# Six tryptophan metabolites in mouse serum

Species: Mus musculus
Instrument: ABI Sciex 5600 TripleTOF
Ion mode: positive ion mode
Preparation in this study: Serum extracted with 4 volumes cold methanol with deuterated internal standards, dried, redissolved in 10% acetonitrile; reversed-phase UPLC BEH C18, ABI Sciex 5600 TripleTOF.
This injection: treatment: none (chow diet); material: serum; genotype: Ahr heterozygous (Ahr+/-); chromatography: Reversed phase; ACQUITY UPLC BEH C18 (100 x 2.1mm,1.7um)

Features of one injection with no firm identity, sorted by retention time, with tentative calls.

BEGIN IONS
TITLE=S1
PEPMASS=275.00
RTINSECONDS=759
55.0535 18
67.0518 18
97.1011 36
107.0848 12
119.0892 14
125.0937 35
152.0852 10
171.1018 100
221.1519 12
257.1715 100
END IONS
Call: No formula scored well. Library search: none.

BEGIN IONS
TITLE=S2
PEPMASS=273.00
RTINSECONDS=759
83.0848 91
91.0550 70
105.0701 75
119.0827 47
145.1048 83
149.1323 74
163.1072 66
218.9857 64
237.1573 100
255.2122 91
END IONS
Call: No formula scored well. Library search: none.

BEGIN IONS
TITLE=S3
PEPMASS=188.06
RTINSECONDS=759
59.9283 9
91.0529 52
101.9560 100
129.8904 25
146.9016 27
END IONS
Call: Likely inorganic or metal-containing ion. This scan alone may not settle the call. Confidence 0.78.
